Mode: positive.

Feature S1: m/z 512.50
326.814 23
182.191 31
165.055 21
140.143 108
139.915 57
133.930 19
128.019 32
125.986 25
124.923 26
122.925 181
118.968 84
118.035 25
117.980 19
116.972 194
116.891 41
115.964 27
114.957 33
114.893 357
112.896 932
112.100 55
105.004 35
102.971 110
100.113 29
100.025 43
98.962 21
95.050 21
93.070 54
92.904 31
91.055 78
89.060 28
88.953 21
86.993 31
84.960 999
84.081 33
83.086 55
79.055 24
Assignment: Reads as inorganic or metal-containing ion. RT = 26.9 min

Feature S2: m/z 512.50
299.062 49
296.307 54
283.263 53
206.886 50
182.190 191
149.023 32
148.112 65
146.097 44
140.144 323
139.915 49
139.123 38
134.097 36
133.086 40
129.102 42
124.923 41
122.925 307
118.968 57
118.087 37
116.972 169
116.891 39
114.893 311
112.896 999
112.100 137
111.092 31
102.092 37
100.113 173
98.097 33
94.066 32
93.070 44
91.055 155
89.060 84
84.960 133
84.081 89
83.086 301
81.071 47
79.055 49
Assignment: Reads as inorganic or metal-containing ion. A better scan would help confirm this. RT = 26.9 min

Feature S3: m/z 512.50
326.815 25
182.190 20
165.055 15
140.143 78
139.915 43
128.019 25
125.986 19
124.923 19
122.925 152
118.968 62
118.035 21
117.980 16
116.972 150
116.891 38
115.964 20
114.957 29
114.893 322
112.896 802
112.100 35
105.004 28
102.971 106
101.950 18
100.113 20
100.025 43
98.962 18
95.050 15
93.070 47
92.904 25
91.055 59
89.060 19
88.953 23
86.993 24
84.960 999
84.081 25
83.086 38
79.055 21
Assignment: Reads as inorganic or metal-containing ion. RT = 26.9 min

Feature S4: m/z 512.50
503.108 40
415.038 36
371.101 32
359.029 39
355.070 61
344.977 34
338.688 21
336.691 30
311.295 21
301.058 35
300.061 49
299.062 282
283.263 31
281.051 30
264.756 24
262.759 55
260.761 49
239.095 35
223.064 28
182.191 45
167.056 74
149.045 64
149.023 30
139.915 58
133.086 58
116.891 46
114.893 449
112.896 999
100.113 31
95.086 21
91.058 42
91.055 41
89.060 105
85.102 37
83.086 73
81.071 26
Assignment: Reads as siloxane background ion. A better scan would help confirm this. RT = 26.8 min

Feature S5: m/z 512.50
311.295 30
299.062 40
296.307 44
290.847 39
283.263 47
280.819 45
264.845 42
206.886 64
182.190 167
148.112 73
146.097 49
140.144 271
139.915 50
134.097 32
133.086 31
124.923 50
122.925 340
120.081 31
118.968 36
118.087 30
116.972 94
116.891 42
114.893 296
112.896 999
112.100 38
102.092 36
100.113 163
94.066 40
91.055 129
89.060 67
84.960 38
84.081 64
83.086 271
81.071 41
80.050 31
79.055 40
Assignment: Reads as inorganic or metal-containing ion. A better scan would help confirm this. RT = 26.9 min

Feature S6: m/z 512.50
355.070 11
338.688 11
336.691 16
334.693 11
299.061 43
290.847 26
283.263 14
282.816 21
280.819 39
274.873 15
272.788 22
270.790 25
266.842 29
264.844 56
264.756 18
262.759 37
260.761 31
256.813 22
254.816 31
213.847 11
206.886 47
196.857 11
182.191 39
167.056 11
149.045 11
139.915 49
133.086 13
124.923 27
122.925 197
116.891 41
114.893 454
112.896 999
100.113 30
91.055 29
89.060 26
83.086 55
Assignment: Reads as inorganic or metal-containing ion. RT = 26.8 min

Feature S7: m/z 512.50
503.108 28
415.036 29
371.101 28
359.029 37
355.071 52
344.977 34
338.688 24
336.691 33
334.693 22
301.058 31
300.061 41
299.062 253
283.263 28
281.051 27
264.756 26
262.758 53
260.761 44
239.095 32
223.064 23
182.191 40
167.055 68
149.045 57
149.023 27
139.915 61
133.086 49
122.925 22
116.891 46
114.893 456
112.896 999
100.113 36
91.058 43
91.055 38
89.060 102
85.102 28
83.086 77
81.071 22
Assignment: Reads as siloxane background ion. A better scan would help confirm this. RT = 26.8 min

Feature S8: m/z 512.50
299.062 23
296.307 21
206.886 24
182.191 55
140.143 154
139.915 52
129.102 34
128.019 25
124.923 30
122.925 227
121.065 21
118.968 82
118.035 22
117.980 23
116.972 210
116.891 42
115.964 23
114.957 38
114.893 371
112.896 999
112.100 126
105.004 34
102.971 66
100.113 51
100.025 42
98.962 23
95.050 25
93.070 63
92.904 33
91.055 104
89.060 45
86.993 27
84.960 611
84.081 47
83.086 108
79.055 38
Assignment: Reads as inorganic or metal-containing ion. RT = 26.9 min

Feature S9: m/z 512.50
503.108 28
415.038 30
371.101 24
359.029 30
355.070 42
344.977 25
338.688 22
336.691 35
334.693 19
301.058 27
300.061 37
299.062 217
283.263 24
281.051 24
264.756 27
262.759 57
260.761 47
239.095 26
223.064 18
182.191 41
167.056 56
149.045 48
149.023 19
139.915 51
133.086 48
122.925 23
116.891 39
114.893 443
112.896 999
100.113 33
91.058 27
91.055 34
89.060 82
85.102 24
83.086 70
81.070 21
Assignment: Reads as siloxane background ion. A better scan would help confirm this. RT = 26.8 min

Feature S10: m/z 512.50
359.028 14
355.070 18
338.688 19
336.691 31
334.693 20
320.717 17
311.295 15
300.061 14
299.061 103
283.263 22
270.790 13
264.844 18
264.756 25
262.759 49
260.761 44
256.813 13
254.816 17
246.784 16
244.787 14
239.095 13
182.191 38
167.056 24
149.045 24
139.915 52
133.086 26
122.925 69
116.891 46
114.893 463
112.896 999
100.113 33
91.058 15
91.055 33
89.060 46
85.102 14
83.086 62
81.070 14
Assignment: Reads as siloxane background ion. A better scan would help confirm this. RT = 26.8 min

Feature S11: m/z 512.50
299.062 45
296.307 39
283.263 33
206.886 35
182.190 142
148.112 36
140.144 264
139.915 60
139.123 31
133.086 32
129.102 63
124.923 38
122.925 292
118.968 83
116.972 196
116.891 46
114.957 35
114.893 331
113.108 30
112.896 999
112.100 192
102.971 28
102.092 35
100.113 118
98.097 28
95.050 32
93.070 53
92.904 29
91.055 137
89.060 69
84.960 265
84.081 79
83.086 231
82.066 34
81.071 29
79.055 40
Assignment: Reads as inorganic or metal-containing ion. A better scan would help confirm this. RT = 26.9 min

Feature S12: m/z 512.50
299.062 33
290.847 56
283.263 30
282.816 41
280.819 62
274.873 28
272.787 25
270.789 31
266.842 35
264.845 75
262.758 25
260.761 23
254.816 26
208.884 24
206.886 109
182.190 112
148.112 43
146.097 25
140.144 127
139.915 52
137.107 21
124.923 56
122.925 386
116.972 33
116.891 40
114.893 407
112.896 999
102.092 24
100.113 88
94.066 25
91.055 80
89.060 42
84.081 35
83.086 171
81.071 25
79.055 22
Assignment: Reads as inorganic or metal-containing ion. RT = 26.9 min

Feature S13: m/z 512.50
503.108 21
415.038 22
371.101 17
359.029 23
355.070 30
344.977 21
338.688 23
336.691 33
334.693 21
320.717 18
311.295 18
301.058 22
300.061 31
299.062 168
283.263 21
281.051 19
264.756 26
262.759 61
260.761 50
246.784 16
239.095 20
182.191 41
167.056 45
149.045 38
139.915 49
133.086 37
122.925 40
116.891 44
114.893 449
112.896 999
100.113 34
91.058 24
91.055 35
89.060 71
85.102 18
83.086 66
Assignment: Reads as siloxane background ion. A better scan would help confirm this. RT = 26.8 min

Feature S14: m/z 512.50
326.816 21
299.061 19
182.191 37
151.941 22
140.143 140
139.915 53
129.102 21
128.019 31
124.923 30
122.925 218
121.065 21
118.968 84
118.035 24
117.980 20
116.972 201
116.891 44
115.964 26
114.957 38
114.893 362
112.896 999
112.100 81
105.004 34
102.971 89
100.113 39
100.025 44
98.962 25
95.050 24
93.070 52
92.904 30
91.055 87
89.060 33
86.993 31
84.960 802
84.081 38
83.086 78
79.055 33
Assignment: Reads as inorganic or metal-containing ion. RT = 26.9 min

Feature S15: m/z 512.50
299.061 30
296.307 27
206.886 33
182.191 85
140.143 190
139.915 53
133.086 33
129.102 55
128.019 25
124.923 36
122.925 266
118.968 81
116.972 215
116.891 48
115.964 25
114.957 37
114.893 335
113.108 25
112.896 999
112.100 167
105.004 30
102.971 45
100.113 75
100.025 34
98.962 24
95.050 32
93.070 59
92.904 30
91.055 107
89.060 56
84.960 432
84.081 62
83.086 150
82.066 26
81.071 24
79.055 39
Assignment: Reads as inorganic or metal-containing ion. A better scan would help confirm this. RT = 26.9 min

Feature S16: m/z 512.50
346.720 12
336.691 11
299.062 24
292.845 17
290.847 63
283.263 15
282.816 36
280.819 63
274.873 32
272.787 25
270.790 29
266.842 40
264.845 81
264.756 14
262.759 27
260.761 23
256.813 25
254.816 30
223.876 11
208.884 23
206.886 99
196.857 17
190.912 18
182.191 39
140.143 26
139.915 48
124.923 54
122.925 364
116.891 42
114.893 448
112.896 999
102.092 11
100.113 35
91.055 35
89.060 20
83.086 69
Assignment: Reads as inorganic or metal-containing ion. RT = 26.9 min

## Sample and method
Organism listed for the study: Water
This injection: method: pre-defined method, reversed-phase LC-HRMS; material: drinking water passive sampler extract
